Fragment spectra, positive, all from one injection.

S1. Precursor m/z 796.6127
796.608(9%) precursor
228.204(18%)
227.201(100%) C14H27O2+
171.137(9%) C10H19O2+
Tentatively CCCCCCCCCCCC(=O)OCCOCCOCCOCCOCCOCCOCCOCCOCCOC(=O)CCCCCCCCCCC or a related isomer (C42H82O12, [M+NH4]+). A better scan would help confirm this. Estimated probability 0.54. RT 712 s.
Candidates for C42H82O12 [M+NH4]+, with the chance of each: CCCCCCCCCCCC(=O)OCCOCCOCCOCCOCCOCCOCCOCCOCCOC(=O)CCCCCCCCCCC 54% | CCCCCCCCCCCCCC(=O)OCCOCCOCCOCCOCCOCCOCCOCCOCCOC(=O)CCCCCCCCC (in silico) 3% | something else 43%

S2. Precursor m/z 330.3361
328.353(6%)
315.216(6%)
314.213(15%)
286.213(8%)
241.273(9%)
240.269(100%) C16H34N+ (C4H10O2 lost)
91.054(16%)
Composition C20H44NO2+; not identified further. A better scan would help confirm this. Estimated probability 0.94. RT 466 s.

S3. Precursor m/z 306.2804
304.300(84%)
214.245(2%)
213.242(20%)
212.238(100%) C14H30N+ (C6H6O lost)
92.057(5%)
91.055(25%) C7H7+
Best ion formula, uncertain: C20H36NO+. Estimated probability 0.65. RT 426 s.

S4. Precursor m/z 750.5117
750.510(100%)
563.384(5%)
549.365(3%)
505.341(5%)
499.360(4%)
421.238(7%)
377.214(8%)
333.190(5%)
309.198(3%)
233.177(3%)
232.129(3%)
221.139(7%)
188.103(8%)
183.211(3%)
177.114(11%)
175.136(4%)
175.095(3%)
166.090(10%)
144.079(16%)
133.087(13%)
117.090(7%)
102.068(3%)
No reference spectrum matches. Candidate ion formulas, none certain: C42H72NO10+, score 0.21; C49H68NO5+, score 0.11; C42H73NO8P+, score 0.09. RT 632 s.

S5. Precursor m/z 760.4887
760.486(100%) precursor
457.338(5%)
377.212(4%)
188.106(4%) C12H14NO+
185.077(9%)
184.073(58%)
177.112(6%)
166.089(7%)
144.078(9%)
133.087(14%)
117.092(4%) C6H13O2+
Best ion formula, uncertain: C43H71NO8P+. Estimated probability 0.63. RT 578 s.

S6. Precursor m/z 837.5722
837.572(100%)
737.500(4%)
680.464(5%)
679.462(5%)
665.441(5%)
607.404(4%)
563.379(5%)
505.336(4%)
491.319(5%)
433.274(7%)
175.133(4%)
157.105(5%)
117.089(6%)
Best ion formula, uncertain: C42H86KO13+. Another ion of the same compound would help confirm this. RT 679 s.

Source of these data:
Source given for the study: Homo sapiens
Acquired on: maXis
Preparation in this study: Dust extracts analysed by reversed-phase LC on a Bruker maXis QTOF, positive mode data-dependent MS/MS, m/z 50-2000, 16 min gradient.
Material: child mattress dust
Health: no asthma
Project: Mattress Dust
Keywords: asthma
